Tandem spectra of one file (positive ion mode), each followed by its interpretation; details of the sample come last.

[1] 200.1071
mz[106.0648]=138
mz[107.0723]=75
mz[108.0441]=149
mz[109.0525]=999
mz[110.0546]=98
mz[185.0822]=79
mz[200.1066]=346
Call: [M+H]+ of C13H13NO; a weak lead is 3-(4-methylanilino)phenol, Cc1ccc(Nc2cccc(O)c2)cc1 or something close to it. Estimated probability 0.51. Retention time: 5.6 min.
Peak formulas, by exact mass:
  200.1066: C13H14NO+ (precursor)
  109.0525: C6H7NO+•
  108.0441: C6H6NO+
  106.0648: C7H8N+

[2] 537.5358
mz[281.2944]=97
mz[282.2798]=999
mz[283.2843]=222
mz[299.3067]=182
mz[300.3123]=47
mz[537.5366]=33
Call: [M+H]+ of C34H68N2O2; a weak lead is N-[2-(hexadecanoylamino)ethyl]hexadecanamide, CCCCCCCCCCCCCCCC(=O)NCCNC(=O)CCCCCCCCCCCCCCC or something close to it. Likely class: Fatty Acyls. Estimated probability 0.68. Retention time: 12.0 min.
Ranked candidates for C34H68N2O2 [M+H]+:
  68% N-[2-(hexadecanoylamino)ethyl]hexadecanamide, CCCCCCCCCCCCCCCC(=O)NCCNC(=O)CCCCCCCCCCCCCCC
  32% other
Peak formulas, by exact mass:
  537.5366: C34H69N2O2+ (precursor)
  299.3067: C18H39N2O+
  282.2798: C18H36NO+

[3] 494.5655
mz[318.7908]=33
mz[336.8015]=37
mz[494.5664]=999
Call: Reads as inorganic or metal-containing ion. A better scan would help confirm this. Estimated probability 0.77. Retention time: 10.3 min.

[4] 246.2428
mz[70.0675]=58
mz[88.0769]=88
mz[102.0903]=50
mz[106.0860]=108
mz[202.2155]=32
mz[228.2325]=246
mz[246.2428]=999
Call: Ion formula C14H32NO2+; adduct and structure open. A better scan would help confirm this. Estimated probability 0.98. Retention time: 5.1 min.
Peak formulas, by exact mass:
  246.2428: C14H32NO2+ (precursor)
  228.2325: C14H30NO+

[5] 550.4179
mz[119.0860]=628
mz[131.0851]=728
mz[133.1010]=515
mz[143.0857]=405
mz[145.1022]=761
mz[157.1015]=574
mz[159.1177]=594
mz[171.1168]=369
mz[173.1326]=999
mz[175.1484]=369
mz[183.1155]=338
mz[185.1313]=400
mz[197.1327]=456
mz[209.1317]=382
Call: Small ions: 173.1326 C13H17+, 171.1168 C13H15+, 157.1015 C12H13+, 143.0857 C11H11+, 133.1010 C10H13+, 131.0851 C10H11+, 119.0860 C9H11+. No formula scored well. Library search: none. Retention time: 10.8 min.

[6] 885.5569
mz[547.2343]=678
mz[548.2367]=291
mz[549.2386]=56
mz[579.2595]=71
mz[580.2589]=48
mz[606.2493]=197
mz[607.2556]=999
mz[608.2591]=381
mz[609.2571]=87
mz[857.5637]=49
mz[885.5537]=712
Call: C55H73N4O6+; most likely C55H72N4O6 as [M+H]+. No structure assigned. Likely class: Tetrapyrroles and derivatives. Estimated probability 0.90. Retention time: 12.9 min.
Ranked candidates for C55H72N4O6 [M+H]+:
  30% C=CC1=C(C)C2=NC1=CC1=NC(=C(CC)C1=CO)C=c1[nH]c3c(c1C)C(=O)C(C(=O)OC)C=3C1=NC(=C2)C(C)C1CCC(=O)OCC=C(C)CCCC(C)CCCC(C)CCCC(C)C
  7% C=CC1=C(C)C2=NC1=CC1=NC(=CC3=NC4=C(C5=NC(=C2)C(C)C5CCC(=O)OCC=C(C)CCCC(C)CCCC(C)CCCC(C)C)C(O)(C(=O)OC)C(=O)C4=C3C)C(CC)=C1C
  4% C=CC1=C2C=C3N=C(C=c4[nH]c5c(c4C)C(=O)C(C(=O)OC)C=5C4=NC(=CC(=N2)C1=CO)C(C)C4CCC(=O)OCC=C(C)CCCC(C)CCCC(C)CCCC(C)C)C(CC)=C3C
  59% other
Peak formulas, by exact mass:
  885.5537: C55H73N4O6+ (precursor)
  607.2556: C35H35N4O6+
  606.2493: C35H34N4O6+•
  579.2595: C34H35N4O5+
  547.2343: C33H31N4O4+

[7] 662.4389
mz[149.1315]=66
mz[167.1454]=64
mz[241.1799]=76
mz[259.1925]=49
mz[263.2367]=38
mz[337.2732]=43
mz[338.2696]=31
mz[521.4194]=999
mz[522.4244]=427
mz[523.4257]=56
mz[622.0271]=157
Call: Tentative composition C34H65NO9P+. Estimated probability 0.75. Retention time: 7.8 min.
Peak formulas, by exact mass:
  521.4194: C32H57O5+
  337.2732: C21H37O3+
  241.1799: C14H25O3+

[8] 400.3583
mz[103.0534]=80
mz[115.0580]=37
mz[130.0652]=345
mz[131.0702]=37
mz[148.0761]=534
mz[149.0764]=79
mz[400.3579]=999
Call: Formula candidates: C27H46NO+ (58% of fragment height). If right, neutral C27H45NO, [M+H]+. If C27H46NO+: main product ions: 148.0761 C9H10NO+, 130.0652 C9H8N+, 103.0534 C8H7+. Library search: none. Retention time: 10.2 min.

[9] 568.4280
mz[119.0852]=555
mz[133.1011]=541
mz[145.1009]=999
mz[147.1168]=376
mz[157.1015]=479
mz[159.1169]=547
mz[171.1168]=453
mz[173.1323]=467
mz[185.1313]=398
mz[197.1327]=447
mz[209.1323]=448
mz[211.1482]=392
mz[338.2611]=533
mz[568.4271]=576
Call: Small ions: 173.1323 C13H17+, 171.1168 C13H15+, 159.1169 C12H15+, 157.1015 C12H13+, 147.1168 C11H15+, 145.1009 C11H13+, 133.1011 C10H13+, 119.0852 C9H11+. Formula candidates: C36H59NO2P+ (91% of fragment height). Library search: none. Retention time: 9.7 min.

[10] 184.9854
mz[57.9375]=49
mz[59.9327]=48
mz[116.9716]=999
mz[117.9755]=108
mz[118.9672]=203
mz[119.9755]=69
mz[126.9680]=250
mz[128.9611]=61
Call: Reads as inorganic or metal-containing ion. Estimated probability 0.80. Retention time: 11.3 min.

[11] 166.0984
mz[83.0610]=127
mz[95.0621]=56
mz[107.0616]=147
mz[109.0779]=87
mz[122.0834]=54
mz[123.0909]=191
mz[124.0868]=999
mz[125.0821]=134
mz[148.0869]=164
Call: C8H12N3O+; most likely C8H11N3O as [M+H]+. No structure assigned. Estimated probability 0.82. Retention time: 13.1 min.
Ranked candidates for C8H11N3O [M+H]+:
  6% N-(2,4-diaminophenyl)acetamide, CC(=O)Nc1ccc(N)cc1N
  5% CC(=O)Nc1ccc(C)c(N)n1 (in silico)
  4% CC(=O)Nc1nc(N)ccc1C (in silico)
  4% CC(=O)Nc1cc(C)cc(N)n1 (in silico)
  81% other
Peak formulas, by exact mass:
  148.0869: C8H10N3+
  124.0868: C6H10N3+
  123.0909: C7H11N2+
  83.0610: C4H7N2+

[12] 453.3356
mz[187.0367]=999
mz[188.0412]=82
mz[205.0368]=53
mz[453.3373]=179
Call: Tentative composition C28H46NaO3+. This ion alone may not settle the call. Estimated probability 0.58. Retention time: 10.6 min.
Peak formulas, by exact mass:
  453.3373: C28H46NaO3+ (precursor)
  187.0367: C9H8NaO3+

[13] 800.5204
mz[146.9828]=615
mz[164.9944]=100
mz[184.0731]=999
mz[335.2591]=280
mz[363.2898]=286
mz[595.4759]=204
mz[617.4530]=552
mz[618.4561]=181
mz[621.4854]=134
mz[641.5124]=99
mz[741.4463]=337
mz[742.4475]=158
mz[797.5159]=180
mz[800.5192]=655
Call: Tentative composition C44H76NNaO8P+. Estimated probability 0.76. Retention time: 10.0 min.
Peak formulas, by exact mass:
  741.4463: C41H67NaO8P+
  595.4759: C42H61NO+•
  363.2898: C23H39O3+
  335.2591: C21H35O3+
  146.9828: C2H5NaO4P+

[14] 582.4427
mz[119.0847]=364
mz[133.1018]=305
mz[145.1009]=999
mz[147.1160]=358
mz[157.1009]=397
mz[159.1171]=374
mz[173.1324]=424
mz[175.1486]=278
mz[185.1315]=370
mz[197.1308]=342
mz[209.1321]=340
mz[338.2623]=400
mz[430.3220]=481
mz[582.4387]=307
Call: Small ions: 173.1324 C13H17+, 159.1171 C12H15+, 157.1009 C12H13+, 145.1009 C11H13+, 133.1018 C10H13+. No formula scored well. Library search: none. Retention time: 10.5 min.

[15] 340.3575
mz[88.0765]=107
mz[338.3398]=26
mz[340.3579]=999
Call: C22H46NO+; most likely C22H45NO as [M+H]+. No structure assigned. Estimated probability 0.93. Retention time: 10.0 min.
Ranked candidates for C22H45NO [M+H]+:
  15% 4-octadecylmorpholine, CCCCCCCCCCCCCCCCCCN1CCOCC1
  4% N-octadecylbutanamide, CCCCCCCCCCCCCCCCCCNC(=O)CCC
  81% other
Peak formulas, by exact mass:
  340.3579: C22H46NO+ (precursor)
  88.0765: C4H10NO+

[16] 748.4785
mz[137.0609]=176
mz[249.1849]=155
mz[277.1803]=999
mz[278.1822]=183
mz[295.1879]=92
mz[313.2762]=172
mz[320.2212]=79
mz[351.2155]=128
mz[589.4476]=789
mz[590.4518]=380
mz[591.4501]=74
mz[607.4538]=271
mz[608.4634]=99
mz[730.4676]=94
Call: Tentative composition C38H71NO11P+. Retention time: 8.4 min.
Peak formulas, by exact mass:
  730.4676: C38H69NO10P+
  608.4634: C32H67NO7P+
  589.4476: C36H61O6+
  313.2762: C22H35N+•
  277.1803: C17H25O3+
  249.1849: C16H25O2+
  137.0609: C8H9O2+

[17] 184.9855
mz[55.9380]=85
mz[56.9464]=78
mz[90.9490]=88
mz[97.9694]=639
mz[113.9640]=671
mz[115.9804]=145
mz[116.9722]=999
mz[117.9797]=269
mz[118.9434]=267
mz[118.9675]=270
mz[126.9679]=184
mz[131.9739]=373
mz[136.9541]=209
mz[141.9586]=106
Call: Reads as inorganic or metal-containing ion. A better scan would help confirm this. Estimated probability 0.78. Retention time: 13.3 min.

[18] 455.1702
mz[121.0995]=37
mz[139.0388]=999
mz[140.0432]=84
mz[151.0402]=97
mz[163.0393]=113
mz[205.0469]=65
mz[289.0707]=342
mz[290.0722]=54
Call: Tentative composition C25H27O8+. Estimated probability 0.76. Retention time: 4.4 min.
Peak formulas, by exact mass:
  289.0707: C15H13O6+
  163.0393: C9H7O3+
  139.0388: C7H7O3+

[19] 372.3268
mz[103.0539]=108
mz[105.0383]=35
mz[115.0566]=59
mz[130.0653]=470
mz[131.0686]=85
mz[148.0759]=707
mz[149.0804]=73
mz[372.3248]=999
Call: C25H42NO+; most likely C25H41NO as [M+H]+. No structure assigned. Estimated probability 0.82. Retention time: 9.6 min.
Ranked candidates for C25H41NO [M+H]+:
  21% N-hexadecyl-3-phenylprop-2-enamide, CCCCCCCCCCCCCCCCNC(=O)C=Cc1ccccc1
  15% CCCCCCCCCCCCCCCC[N+]([O-])=CC=Cc1ccccc1 (in silico)
  64% other
Peak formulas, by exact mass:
  372.3248: C25H42NO+ (precursor)
  148.0759: C9H10NO+
  130.0653: C9H8N+
  103.0539: C8H7+

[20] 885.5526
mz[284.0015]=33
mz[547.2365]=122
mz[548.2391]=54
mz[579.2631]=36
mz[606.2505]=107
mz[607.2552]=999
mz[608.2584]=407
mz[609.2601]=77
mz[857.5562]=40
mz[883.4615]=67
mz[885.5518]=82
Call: C55H73N4O6+; most likely C55H72N4O6 as [M+H]+. No structure assigned. Likely class: Tetrapyrroles and derivatives. Estimated probability 0.89. Retention time: 10.3 min.
Ranked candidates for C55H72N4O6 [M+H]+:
  30% C=CC1=C(C)C2=NC1=CC1=NC(=C(CC)C1=CO)C=c1[nH]c3c(c1C)C(=O)C(C(=O)OC)C=3C1=NC(=C2)C(C)C1CCC(=O)OCC=C(C)CCCC(C)CCCC(C)CCCC(C)C
  7% C=CC1=C(C)C2=NC1=CC1=NC(=CC3=NC4=C(C5=NC(=C2)C(C)C5CCC(=O)OCC=C(C)CCCC(C)CCCC(C)CCCC(C)C)C(O)(C(=O)OC)C(=O)C4=C3C)C(CC)=C1C
  4% C=CC1=C2C=C3N=C(C=c4[nH]c5c(c4C)C(=O)C(C(=O)OC)C=5C4=NC(=CC(=N2)C1=CO)C(C)C4CCC(=O)OCC=C(C)CCCC(C)CCCC(C)CCCC(C)C)C(CC)=C3C
  59% other
Peak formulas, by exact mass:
  885.5518: C55H73N4O6+ (precursor)
  607.2552: C35H35N4O6+

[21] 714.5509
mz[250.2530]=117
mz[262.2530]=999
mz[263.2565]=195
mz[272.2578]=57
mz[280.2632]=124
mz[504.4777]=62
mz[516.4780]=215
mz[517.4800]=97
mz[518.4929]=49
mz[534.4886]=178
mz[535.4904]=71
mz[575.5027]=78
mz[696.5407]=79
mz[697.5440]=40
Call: A weak lead: HexCer 34:2;O3, C40H75NO9, [M+H]+. Estimated probability 0.53. Retention time: 9.9 min.
Peak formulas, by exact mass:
  696.5407: C40H74NO8+
  575.5027: C37H67O4+
  534.4886: C34H64NO3+
  518.4929: C34H64NO2+
  516.4780: C34H62NO2+
  504.4777: C33H62NO2+
  280.2632: C18H34NO+
  272.2578: C16H34NO2+
  262.2530: C18H32N+
  250.2530: C17H32N+

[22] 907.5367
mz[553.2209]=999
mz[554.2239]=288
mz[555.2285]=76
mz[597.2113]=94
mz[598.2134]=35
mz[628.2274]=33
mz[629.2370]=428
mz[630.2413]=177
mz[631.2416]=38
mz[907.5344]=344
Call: Tentative composition C55H72N4NaO6+. Estimated probability 0.51. Retention time: 12.9 min.
Ranked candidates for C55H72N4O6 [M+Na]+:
  13% Pheophytin-b, C=Cc1c(C)c2cc3nc(c4c5[nH]c(cc6nc(cc1[nH]2)C(C=O)=C6CC)c(C)c5C(=O)C4C(=O)OC)C(CCC(=O)OCC=C(C)CCCC(C)CCCC(C)CCCC(C)C)C3C
  87% other
Peak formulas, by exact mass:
  907.5344: C55H72N4NaO6+ (precursor)
  629.2370: C35H34N4NaO6+
  597.2113: C34H30N4NaO5+
  553.2209: C33H30N4NaO3+

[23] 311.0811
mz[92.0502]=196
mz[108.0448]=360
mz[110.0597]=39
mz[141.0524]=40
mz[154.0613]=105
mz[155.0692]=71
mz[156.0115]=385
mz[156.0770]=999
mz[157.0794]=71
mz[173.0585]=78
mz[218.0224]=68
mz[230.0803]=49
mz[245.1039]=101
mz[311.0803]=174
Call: [M+H]+ of C12H14N4O4S, probably Sulfadimethoxine, COc1cc(NS(=O)(=O)c2ccc(N)cc2)nc(OC)n1. Estimated probability 0.79. Retention time: 4.4 min.
Ranked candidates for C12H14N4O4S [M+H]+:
  79% Sulfadimethoxine, COc1cc(NS(=O)(=O)c2ccc(N)cc2)nc(OC)n1
  9% sulphamoprine, COc1cc(OC)nc(NS(=O)(=O)c2ccc(N)cc2)n1
  5% Sulfadoxine, COc1ncnc(NS(=O)(=O)c2ccc(N)cc2)c1OC
  7% other
Peak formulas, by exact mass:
  311.0803: C12H15N4O4S+ (precursor)
  245.1039: C12H13N4O2+
  218.0224: C6H8N3O4S+ from *S(=O)(=O)Nc1cc(OC)nc(OC)n1
  156.0770: C6H10N3O2+ from *Nc1cc(OC)nc(OC)n1
  156.0115: C6H6NO2S+ from *S(=O)(=O)c1ccc(N)cc1
  154.0613: C6H8N3O2+ from *Nc1cc(OC)nc(OC)n1
  108.0448: C6H6NO+
  92.0502: C6H6N+ from *c1ccc(N)cc1

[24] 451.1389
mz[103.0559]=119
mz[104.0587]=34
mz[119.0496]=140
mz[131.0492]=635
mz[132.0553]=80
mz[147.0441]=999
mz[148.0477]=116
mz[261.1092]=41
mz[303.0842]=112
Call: C25H23O8+; most likely C25H22O8 as [M+H]+. No structure assigned. Estimated probability 0.74. Retention time: 5.1 min.
Peak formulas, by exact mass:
  147.0441: C9H7O2+
  131.0492: C9H7O+
  119.0496: C8H7O+

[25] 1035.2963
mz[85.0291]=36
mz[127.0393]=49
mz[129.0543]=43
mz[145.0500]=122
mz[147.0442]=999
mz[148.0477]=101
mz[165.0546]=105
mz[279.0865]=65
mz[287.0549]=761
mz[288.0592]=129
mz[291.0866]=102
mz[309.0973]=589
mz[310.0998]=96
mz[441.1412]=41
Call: [M+H]+ of C47H54O26; a weak lead is CC1OC(OCC2OC(Oc3c(-c4ccc(O)cc4)oc4cc(O)cc(O)c4c3=O)C(OC(=O)C=Cc3ccc(O)cc3)C(OC3OCC(O)C(O)C3O)C2O)C(O)C(OC2OC(CO)C(O)C(O)C2O)C1O or something close to it. Likely class: Flavonoids. Estimated probability 0.53. Retention time: 4.5 min.
Ranked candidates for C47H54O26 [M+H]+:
  40% CC1OC(OCC2OC(Oc3c(-c4ccc(O)cc4)oc4cc(O)cc(O)c4c3=O)C(OC(=O)C=Cc3ccc(O)cc3)C(OC3OCC(O)C(O)C3O)C2O)C(O)C(OC2OC(CO)C(O)C(O)C2O)C1O
  4% CC1OC(OCC2OC(Oc3c(-c4ccc(O)cc4)oc4cc(O)cc(O)c4c3=O)C(OC(=O)C=Cc3ccc(O)cc3)C(OC3OC(CO)C(O)C(O)C3O)C2O)C(O)C(OC2OCC(O)C(O)C2O)C1O (in silico)
  56% other
Peak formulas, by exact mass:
  441.1412: C20H25O11+
  309.0973: C15H17O7+
  291.0866: C15H15O6+
  287.0549: C15H11O6+
  279.0865: C14H15O6+
  165.0546: C9H9O3+
  147.0442: C9H7O2+
  145.0500: C6H9O4+
  129.0543: C6H9O3+
  127.0393: C6H7O3+

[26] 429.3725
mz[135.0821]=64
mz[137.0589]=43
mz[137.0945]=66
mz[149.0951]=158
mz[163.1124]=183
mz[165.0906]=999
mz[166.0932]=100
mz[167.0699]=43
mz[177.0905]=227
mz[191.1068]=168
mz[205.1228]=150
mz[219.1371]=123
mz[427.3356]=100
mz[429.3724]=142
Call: Ion formula C29H49O2+; adduct and structure open. A better scan would help confirm this. Estimated probability 0.96. Retention time: 10.7 min.
Ranked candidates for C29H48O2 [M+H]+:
  23% Cc1c(C)c2c(c(C)c1O)CCC(C)(C=CCC(C)CCCC(C)CCCC(C)C)O2
  77% other
Peak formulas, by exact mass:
  429.3724: C29H49O2+ (precursor)
  205.1228: C13H17O2+
  191.1068: C12H15O2+
  177.0905: C11H13O2+
  165.0906: C10H13O2+
  163.1124: C11H15O+
  137.0589: C8H9O2+

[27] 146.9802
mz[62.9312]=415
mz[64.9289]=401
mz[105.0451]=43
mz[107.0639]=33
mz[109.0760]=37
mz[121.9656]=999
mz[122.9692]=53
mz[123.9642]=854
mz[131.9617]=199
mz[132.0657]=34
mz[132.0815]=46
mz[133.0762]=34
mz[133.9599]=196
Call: Reads as inorganic or metal-containing ion. Estimated probability 0.80. Retention time: 13.2 min.

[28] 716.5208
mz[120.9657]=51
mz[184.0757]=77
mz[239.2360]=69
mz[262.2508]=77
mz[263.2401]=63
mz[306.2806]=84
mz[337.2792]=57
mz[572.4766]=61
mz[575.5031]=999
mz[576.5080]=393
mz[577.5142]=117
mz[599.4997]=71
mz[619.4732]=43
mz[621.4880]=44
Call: Ion formula C39H75NO8P+; adduct and structure open. Likely class: Glycerophospholipids. A better scan would help confirm this. Estimated probability 0.96. Retention time: 10.1 min.
Peak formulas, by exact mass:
  621.4880: C34H70O7P+
  575.5031: C37H67O4+
  306.2806: C20H36NO+
  184.0757: C12H10NO+

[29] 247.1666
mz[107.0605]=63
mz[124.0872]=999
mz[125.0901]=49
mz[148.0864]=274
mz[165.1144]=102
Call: Tentative composition C12H19N6+. Estimated probability 0.74. Retention time: 13.2 min.
Peak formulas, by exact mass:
  165.1144: C8H13N4+
  148.0864: C8H10N3+
  124.0872: C6H10N3+
  107.0605: C6H7N2+

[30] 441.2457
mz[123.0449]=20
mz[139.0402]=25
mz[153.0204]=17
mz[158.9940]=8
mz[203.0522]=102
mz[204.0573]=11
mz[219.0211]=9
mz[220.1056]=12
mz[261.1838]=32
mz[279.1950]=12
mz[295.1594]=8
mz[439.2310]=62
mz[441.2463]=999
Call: C21H38NaO8+; most likely C21H38O8 as [M+Na]+. No structure assigned. Retention time: 4.4 min.

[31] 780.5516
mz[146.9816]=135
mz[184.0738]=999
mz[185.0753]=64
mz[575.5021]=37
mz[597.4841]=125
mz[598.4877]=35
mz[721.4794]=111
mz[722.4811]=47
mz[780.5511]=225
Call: Tentative composition C42H80NNaO8P+. Likely class: Glycerophospholipids. Estimated probability 0.62. Retention time: 8.9 min.
Peak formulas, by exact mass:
  780.5511: C42H80NNaO8P+ (precursor)
  721.4794: C39H71NaO8P+
  146.9816: C2H5NaO4P+

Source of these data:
Source given for the study: food metagenome
Mass spectrometer: maXis
Run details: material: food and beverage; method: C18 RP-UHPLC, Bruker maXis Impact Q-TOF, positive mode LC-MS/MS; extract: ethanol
Study: Global Foodomics dataset 3500
Keywords: food
Repository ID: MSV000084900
